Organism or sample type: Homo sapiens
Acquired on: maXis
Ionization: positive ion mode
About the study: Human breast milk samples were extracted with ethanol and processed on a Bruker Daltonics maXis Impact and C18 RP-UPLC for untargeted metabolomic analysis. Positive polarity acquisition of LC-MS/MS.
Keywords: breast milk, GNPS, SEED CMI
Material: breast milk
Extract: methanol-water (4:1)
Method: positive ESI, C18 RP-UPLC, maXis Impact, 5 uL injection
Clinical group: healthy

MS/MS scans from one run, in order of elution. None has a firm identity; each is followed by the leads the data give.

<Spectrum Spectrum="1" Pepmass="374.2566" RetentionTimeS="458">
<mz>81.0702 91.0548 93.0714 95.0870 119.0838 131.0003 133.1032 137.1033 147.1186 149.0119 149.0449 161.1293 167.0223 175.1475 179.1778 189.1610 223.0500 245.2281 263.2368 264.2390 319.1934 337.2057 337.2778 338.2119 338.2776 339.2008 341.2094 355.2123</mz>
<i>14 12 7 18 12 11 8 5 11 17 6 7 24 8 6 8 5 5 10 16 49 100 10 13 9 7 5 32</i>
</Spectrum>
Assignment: By mass alone: 91.0548 C7H7+, 81.0702 C6H9+. No formula scored well. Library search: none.

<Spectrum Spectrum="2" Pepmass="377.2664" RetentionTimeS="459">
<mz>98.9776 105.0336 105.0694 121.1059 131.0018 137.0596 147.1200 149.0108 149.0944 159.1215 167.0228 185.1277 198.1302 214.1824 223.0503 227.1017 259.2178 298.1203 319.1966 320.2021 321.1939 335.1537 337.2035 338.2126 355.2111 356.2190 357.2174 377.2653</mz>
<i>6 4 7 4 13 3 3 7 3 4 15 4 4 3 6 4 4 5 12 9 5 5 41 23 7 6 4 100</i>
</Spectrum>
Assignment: Tentative composition C21H38NaO4+. This ion alone may not settle the call. Much of the strong signal is not assigned to this ion.

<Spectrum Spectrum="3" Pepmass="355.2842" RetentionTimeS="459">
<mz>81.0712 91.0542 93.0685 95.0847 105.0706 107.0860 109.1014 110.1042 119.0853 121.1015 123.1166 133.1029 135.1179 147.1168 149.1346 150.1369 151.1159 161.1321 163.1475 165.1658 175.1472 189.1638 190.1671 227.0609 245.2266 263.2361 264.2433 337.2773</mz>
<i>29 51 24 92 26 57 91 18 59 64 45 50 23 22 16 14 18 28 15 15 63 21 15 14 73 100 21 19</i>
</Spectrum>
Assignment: C21H39O4+; most likely C21H38O4 as [M+H]+. No structure assigned.

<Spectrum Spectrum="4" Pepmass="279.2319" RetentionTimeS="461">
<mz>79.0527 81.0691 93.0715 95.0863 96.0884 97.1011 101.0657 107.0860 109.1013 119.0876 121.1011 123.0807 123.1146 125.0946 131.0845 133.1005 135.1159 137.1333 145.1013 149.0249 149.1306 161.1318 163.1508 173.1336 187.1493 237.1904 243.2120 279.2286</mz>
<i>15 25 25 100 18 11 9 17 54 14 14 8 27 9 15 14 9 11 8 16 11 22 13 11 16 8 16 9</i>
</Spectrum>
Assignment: Losses from the precursor: 2 H2O to 243.2120. Ion formula C18H31O2+; adduct and structure open. This scan alone may not settle the call.

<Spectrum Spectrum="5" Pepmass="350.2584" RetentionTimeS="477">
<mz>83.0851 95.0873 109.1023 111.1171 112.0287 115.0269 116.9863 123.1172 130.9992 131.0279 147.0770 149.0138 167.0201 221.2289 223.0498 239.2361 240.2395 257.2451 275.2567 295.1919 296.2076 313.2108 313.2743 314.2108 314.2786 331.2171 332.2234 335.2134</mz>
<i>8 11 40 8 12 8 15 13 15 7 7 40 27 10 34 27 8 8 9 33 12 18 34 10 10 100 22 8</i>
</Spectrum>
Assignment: By mass alone: 123.1172 C9H15+, 111.1171 C8H15+, 83.0851 C6H11+. No formula scored well. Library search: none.

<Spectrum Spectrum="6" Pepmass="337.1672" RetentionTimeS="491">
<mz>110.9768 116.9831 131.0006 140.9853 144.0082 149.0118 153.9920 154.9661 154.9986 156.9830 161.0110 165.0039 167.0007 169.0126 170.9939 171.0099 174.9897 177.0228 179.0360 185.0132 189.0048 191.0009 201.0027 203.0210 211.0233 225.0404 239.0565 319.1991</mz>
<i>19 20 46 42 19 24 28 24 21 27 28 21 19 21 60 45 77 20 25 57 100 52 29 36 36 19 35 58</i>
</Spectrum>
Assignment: Reads as metal adduct ion.

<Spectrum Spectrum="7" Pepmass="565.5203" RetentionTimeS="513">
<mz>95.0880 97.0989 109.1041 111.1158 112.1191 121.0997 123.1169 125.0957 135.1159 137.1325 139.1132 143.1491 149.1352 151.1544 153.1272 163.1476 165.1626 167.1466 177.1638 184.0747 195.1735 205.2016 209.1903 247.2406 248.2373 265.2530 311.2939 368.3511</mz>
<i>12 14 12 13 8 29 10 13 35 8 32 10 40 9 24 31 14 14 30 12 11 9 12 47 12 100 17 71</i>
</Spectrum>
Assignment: Ion formula C36H69O4+; adduct and structure open. This scan alone may not settle the call.

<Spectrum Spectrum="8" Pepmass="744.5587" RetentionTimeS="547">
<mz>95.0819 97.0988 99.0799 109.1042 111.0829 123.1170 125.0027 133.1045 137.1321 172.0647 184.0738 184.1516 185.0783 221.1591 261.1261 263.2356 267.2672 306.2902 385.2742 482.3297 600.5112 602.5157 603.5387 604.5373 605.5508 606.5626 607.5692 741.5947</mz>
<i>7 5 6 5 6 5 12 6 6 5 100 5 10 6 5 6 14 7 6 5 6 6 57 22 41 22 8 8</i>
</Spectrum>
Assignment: Losses from the precursor: C2H8NO4P to 603.5387. By mass alone: 137.1321 C10H17+, 123.1170 C9H15+. No formula scored well. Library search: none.
